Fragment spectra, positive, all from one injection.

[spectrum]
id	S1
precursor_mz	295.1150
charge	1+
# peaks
* 295.1154 -> 999 (C13H20NaO6+ (precursor))
* 237.1102 -> 208 (C11H18NaO4+)
* 123.0416 -> 125 (C5H8NaO2+)
* 109.1014 -> 110 (C8H13+)
* 123.0805 -> 108 (C8H11O+)
* 207.1000 -> 101 (C10H16NaO3+)
* 81.0702 -> 81 (C6H9+)
* 179.0682 -> 74 (C8H12NaO3+)
* 95.0856 -> 72 (C7H11+)
* 250.1635 -> 61
* 121.1012 -> 59 (C9H13+)
* 277.2166 -> 57
* 107.0858 -> 54 (C8H11+)
* 123.1171 -> 44 (C9H15+)
* 249.1608 -> 44
* 119.0858 -> 44 (C9H11+)
* 137.0963 -> 42 (C9H13O+)
* 181.0842 -> 40 (C8H14NaO3+)
* 109.0650 -> 38 (C7H9O+)
* 195.1003 -> 36 (C9H16NaO3+)
* 235.1313 -> 36
* 97.0649 -> 34 (C6H9O+)
* 133.1013 -> 34 (C10H13+)
* 83.0857 -> 34 (C6H11+)
* 111.0810 -> 34 (C7H11O+)
* 135.1172 -> 33 (C10H15+)
* 93.0700 -> 33 (C7H9+)
* 125.0711 -> 21
* 99.0443 -> 21 (C5H7O2+)
* 96.9955 -> 21
* 272.1646 -> 19
* 71.0861 -> 19 (C5H11+)
* 137.0712 -> 19
* 105.0702 -> 19 (C8H9+)
* 249.1102 -> 19 (C12H18NaO4+)
* 147.1176 -> 19 (C11H15+)
Best ion formula, uncertain: C13H20NaO6+. This scan alone may not settle the call. Elutes at 815 s.

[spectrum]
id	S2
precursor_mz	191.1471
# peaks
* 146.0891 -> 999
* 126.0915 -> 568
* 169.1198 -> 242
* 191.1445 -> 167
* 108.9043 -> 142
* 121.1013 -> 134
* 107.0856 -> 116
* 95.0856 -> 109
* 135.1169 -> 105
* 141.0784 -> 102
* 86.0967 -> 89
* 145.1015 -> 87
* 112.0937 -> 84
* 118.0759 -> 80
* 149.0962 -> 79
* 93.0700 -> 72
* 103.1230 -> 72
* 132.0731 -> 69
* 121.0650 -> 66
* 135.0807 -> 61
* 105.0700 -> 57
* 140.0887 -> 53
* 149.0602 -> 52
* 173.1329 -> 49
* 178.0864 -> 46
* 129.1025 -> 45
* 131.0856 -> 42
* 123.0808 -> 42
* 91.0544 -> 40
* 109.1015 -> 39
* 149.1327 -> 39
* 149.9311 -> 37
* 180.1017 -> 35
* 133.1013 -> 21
Precursor loses C2H7N to 146.0891. Elutes at 815 s.

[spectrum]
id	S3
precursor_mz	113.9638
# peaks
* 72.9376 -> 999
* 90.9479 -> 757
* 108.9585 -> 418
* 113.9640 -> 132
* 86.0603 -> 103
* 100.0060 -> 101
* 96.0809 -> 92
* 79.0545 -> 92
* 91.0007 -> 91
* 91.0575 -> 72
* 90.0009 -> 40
Probably not a sample metabolite as such: iron adduct ion, FeC2H4NO+. Elutes at 816 s.

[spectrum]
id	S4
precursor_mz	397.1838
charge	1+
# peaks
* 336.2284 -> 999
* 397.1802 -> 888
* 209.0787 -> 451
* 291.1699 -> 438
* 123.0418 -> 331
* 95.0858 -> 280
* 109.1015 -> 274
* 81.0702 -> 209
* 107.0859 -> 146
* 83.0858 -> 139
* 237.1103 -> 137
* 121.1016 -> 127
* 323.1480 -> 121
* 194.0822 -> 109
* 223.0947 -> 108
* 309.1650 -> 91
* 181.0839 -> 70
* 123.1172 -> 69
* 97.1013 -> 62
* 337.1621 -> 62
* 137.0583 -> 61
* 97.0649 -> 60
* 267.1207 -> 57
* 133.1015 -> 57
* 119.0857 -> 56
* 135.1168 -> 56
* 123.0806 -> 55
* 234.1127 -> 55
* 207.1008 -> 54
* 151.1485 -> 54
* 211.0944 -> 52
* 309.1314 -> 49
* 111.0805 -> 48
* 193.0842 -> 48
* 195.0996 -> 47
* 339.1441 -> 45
Low-mass fragments fit 151.1485 C11H19+, 135.1168 C10H15+, 133.1015 C10H13+, 123.1172 C9H15+, 121.1016 C9H13+, 119.0857 C9H11+, 109.1015 C8H13+, 107.0859 C8H11+, 97.1013 C7H13+, 95.0858 C7H11+, 83.0858 C6H11+, 81.0702 C6H9+. Elutes at 817 s.

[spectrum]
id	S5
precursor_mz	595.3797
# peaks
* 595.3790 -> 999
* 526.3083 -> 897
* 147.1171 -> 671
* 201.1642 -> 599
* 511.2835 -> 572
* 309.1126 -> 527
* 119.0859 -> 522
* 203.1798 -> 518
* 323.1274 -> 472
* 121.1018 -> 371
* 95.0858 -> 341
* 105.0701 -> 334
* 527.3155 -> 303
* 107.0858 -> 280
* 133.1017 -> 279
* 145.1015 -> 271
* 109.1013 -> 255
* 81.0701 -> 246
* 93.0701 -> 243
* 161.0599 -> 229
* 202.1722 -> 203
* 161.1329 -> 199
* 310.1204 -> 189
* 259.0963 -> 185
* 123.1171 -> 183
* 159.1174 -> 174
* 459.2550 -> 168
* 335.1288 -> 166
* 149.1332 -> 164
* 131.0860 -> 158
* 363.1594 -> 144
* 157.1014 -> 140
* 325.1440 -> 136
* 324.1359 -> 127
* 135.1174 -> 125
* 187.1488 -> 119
Precursor loses C5H8 to 527.3155. Low-mass fragments fit 161.1329 C12H17+, 159.1174 C12H15+, 157.1014 C12H13+, 149.1332 C11H17+, 147.1171 C11H15+, 145.1015 C11H13+, 135.1174 C10H15+, 133.1017 C10H13+, 131.0860 C10H11+, 123.1171 C9H15+, 121.1018 C9H13+, 119.0859 C9H11+, 109.1013 C8H13+, 107.0858 C8H11+, 105.0701 C8H9+, 95.0858 C7H11+, 93.0701 C7H9+, 81.0701 C6H9+. Ranked ion formulas (unconfirmed): C40H51O4+, score 0.47. Elutes at 820 s.

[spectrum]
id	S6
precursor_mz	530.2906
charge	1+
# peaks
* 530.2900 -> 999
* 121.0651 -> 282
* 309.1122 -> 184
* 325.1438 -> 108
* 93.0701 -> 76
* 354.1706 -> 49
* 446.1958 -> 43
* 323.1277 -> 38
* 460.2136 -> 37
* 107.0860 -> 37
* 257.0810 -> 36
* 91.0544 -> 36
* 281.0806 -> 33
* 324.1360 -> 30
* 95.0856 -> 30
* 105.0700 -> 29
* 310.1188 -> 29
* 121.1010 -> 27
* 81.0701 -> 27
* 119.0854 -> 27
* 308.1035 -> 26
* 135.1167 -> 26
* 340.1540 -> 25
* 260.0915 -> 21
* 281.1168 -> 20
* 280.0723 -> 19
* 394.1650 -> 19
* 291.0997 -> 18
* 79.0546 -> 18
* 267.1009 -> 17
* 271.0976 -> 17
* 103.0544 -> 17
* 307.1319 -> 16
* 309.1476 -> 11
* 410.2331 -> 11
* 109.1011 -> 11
Ranked ion formulas (unconfirmed): C33H40NO5+, score 0.69. Assuming C33H40NO5+: main product ions: 460.2136 C28H30NO5+, 446.1958 C27H28NO5+, 394.1650 C23H24NO5+, 354.1706 C21H24NO4+, 340.1540 C20H22NO4+, 325.1438 C20H21O4+, 323.1277 C20H19O4+, 309.1122 C19H17O4+, 307.1319 C20H19O3+, 281.1168 C18H17O3+, 281.0806 C17H13O4+, 271.0976 C16H15O4+, 267.1009 C17H15O3+, 260.0915 C14H14NO4+, 257.0810 C15H13O4+, 135.1167 C10H15+, 121.1010 C9H13+, 121.0651 C8H9O+, 119.0854 C9H11+, 107.0860 C8H11+, 105.0700 C8H9+, 103.0544 C8H7+, 95.0856 C7H11+, 93.0701 C7H9+, 91.0544 C7H7+, 81.0701 C6H9+, 79.0546 C6H7+. Elutes at 821 s.

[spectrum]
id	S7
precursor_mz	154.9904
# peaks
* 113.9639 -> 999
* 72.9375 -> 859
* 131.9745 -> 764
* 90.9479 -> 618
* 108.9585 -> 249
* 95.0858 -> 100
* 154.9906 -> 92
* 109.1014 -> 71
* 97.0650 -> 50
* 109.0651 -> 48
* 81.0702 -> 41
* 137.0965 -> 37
Reads as inorganic or metal-containing ion. Elutes at 823 s.

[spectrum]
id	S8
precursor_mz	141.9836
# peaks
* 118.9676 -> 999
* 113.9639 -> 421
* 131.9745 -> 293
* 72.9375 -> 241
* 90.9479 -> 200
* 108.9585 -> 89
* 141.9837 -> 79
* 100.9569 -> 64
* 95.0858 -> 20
Reads as inorganic or metal-containing ion. Elutes at 824 s.

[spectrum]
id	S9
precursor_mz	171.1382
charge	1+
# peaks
* 171.1382 -> 999 (C10H19O2+ (precursor))
* 73.0288 -> 329 (C3H5O2+)
* 101.0599 -> 101 (C5H9O2+)
* 72.0448 -> 41
* 89.0711 -> 41
* 129.0913 -> 30 (C7H13O2+)
* 125.1075 -> 27
* 109.1013 -> 22 (C8H13+)
* 83.0858 -> 16 (C6H11+)
* 129.1469 -> 12
* 111.0806 -> 11
* 115.0756 -> 8
* 85.0651 -> 8
Tentatively the lipid FA 10:1 (C10H18O2, [M+H]+). Elutes at 825 s.

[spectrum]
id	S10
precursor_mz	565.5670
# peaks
* 282.2793 -> 999 (C18H36NO+)
* 310.3104 -> 999 (C20H40NO+)
* 309.3265 -> 284 (C20H41N2+)
* 281.2951 -> 236 (C18H37N2+)
* 327.3373 -> 194 (C20H43N2O+)
* 299.3052 -> 168 (C18H39N2O+)
* 565.5657 -> 110 (C36H73N2O2+ (precursor))
* 95.0857 -> 41 (C7H11+)
* 507.3304 -> 36
* 109.1017 -> 32
[M+H]+ of C36H72N2O2; probably N-[2-(hexadecanoylamino)ethyl]octadecanamide, CCCCCCCCCCCCCCCCCC(=O)NCCNC(=O)CCCCCCCCCCCCCCC or a near isomer. Class: Fatty Acyls. Elutes at 825 s.
Possible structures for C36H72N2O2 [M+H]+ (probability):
N-[2-(hexadecanoylamino)ethyl]octadecanamide, CCCCCCCCCCCCCCCCCC(=O)NCCNC(=O)CCCCCCCCCCCCCCC: 0.73
none of these: 0.27

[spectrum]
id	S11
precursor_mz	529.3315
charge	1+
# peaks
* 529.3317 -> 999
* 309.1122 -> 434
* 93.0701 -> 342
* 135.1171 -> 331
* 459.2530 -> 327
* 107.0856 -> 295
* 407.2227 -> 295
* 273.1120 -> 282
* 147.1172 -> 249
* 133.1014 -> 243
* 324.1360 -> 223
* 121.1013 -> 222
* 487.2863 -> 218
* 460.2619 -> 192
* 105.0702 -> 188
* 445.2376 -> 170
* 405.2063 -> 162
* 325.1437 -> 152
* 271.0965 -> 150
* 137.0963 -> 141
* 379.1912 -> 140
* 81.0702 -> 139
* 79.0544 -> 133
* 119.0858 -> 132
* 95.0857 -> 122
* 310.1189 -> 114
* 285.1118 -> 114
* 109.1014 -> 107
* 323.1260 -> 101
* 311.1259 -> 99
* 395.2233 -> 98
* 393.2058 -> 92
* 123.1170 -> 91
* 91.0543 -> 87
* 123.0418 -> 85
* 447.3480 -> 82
Precursor loses C3H6 to 487.2863. Ranked ion formulas (unconfirmed): C35H45O4+, score 0.84. Assuming C35H45O4+: assigned ions: 487.2863 C32H39O4+, 459.2530 C30H35O4+, 445.2376 C29H33O4+, 407.2227 C26H31O4+, 405.2063 C26H29O4+, 395.2233 C25H31O4+, 393.2058 C25H29O4+, 379.1912 C24H27O4+, 325.1437 C20H21O4+, 309.1122 C19H17O4+, 285.1118 C17H17O4+, 273.1120 C16H17O4+, 271.0965 C16H15O4+, 147.1172 C11H15+, 137.0963 C9H13O+, 135.1171 C10H15+, 133.1014 C10H13+, 123.1170 C9H15+, 121.1013 C9H13+, 119.0858 C9H11+, 109.1014 C8H13+, 107.0856 C8H11+, 105.0702 C8H9+, 95.0857 C7H11+, 93.0701 C7H9+, 91.0543 C7H7+, 81.0702 C6H9+, 79.0544 C6H7+. Elutes at 829 s.

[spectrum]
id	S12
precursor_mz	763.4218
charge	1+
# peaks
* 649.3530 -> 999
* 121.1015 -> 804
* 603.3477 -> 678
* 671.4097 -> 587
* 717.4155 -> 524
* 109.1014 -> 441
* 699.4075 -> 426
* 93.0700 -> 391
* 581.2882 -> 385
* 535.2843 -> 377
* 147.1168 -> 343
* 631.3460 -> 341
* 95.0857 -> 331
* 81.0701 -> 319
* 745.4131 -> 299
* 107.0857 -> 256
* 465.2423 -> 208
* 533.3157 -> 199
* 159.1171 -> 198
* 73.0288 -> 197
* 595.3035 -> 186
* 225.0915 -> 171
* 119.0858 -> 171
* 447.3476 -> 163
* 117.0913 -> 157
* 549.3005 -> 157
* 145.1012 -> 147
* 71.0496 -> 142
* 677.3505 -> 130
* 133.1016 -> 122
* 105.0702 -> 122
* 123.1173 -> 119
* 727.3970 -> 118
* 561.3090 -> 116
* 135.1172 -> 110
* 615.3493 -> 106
Precursor loses H2O to 745.4131, CH2O2 to 717.4155, CH2O2 + H2O to 699.4075. Low-mass fragments fit 159.1171 C12H15+, 147.1168 C11H15+, 145.1012 C11H13+, 135.1172 C10H15+, 133.1016 C10H13+, 123.1173 C9H15+, 121.1015 C9H13+, 119.0858 C9H11+, 117.0913 C6H13O2+, 109.1014 C8H13+, 107.0857 C8H11+, 105.0702 C8H9+, 95.0857 C7H11+, 93.0700 C7H9+, 81.0701 C6H9+, 73.0288 C3H5O2+, 71.0496 C4H7O+. Elutes at 829 s.

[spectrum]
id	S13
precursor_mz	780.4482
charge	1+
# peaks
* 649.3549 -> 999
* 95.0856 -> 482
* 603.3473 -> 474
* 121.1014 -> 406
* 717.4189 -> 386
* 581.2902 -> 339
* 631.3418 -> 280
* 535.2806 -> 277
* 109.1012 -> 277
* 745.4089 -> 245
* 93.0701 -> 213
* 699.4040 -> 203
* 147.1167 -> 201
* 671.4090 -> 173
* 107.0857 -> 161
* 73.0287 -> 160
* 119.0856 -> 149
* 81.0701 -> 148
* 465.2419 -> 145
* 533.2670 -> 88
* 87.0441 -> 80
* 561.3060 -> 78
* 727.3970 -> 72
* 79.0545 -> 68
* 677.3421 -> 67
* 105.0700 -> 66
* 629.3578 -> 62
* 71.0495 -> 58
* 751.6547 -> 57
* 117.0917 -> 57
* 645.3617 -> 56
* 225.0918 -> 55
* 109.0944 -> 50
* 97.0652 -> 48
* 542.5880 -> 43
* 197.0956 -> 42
Precursor loses H2O + NH3 to 745.4089. Low-mass fragments fit 147.1167 C11H15+, 121.1014 C9H13+, 119.0856 C9H11+, 117.0917 C6H13O2+, 109.1012 C8H13+, 107.0857 C8H11+, 105.0700 C8H9+, 95.0856 C7H11+, 93.0701 C7H9+, 87.0441 C4H7O2+, 81.0701 C6H9+, 79.0545 C6H7+, 73.0287 C3H5O2+, 71.0495 C4H7O+. Elutes at 831 s.

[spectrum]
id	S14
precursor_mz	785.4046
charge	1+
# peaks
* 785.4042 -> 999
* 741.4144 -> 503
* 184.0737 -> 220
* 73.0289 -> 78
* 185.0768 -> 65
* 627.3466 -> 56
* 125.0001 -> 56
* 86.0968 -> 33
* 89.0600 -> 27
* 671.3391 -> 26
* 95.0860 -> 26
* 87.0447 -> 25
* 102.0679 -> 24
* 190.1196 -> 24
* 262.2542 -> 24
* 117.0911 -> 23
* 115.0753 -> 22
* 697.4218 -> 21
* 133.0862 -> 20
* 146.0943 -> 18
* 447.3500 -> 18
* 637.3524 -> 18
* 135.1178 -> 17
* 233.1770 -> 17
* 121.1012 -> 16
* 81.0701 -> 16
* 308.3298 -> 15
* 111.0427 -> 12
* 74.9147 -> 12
Precursor loses CO2 to 741.4144. Low-mass fragments fit 95.0860 C7H11+, 89.0600 C4H9O2+, 86.0968 C5H12N+, 73.0289 C3H5O2+. Elutes at 831 s.

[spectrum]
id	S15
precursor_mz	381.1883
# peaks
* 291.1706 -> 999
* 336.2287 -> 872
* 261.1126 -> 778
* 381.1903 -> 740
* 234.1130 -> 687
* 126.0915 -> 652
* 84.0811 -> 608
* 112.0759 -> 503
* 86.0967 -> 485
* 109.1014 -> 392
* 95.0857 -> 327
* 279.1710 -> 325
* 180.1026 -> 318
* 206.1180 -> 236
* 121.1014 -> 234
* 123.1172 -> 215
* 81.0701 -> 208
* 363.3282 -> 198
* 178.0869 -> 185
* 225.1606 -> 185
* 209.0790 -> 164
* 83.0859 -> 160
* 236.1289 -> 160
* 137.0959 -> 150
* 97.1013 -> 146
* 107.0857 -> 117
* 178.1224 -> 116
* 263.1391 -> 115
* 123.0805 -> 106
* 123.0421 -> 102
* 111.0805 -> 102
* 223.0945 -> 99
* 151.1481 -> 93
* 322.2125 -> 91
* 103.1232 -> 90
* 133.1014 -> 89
Low-mass fragments fit 151.1481 C11H19+, 133.1014 C10H13+, 123.1172 C9H15+, 121.1014 C9H13+, 112.0759 C6H10NO+, 109.1014 C8H13+, 107.0857 C8H11+, 103.1232 C5H15N2+, 97.1013 C7H13+, 95.0857 C7H11+, 86.0967 C5H12N+, 84.0811 C5H10N+, 83.0859 C6H11+, 81.0701 C6H9+. Elutes at 833 s.

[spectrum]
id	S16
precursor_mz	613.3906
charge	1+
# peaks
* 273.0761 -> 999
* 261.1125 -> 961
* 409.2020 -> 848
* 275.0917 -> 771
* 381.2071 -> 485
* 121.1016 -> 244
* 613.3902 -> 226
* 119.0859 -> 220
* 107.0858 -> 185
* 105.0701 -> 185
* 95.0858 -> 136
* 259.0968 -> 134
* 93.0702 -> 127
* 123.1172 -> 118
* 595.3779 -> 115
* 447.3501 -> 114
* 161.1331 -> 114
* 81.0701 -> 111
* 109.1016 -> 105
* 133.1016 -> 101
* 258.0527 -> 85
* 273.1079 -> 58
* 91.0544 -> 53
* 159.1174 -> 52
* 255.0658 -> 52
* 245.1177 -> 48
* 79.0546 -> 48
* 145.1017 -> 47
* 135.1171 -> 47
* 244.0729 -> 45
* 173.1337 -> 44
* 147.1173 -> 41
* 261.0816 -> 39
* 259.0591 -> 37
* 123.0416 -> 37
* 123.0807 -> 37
Ranked ion formulas (unconfirmed): C40H53O5+, score 0.81. The first would be C40H52O5 as [M+H]+. Assuming C40H53O5+: assigned ions: 595.3779 C40H51O4+, 447.3501 C28H47O4+, 409.2020 C25H29O5+, 381.2071 C24H29O4+, 275.0917 C15H15O5+, 273.0761 C15H13O5+, 261.1125 C15H17O4+, 259.0968 C15H15O4+, 255.0658 C15H11O4+, 245.1177 C15H17O3+, 173.1337 C13H17+, 161.1331 C12H17+, 159.1174 C12H15+, 147.1173 C11H15+, 145.1017 C11H13+, 135.1171 C10H15+, 133.1016 C10H13+, 123.1172 C9H15+, 121.1016 C9H13+, 119.0859 C9H11+, 109.1016 C8H13+, 107.0858 C8H11+, 105.0701 C8H9+, 95.0858 C7H11+, 93.0702 C7H9+, 91.0544 C7H7+, 81.0701 C6H9+, 79.0546 C6H7+. Elutes at 834 s.

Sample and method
Species named by the depositors: Solanum lycopersicum
Mass spectrometer: Q Exactive
Sample metadata: material: soil; method: Scherzo column, positive ESI, Q Exactive; extract: methanol-water (1:1)
Data set: Tomato Endophyte Positive Mode
Keywords: Tomato, Endophyte
Accession: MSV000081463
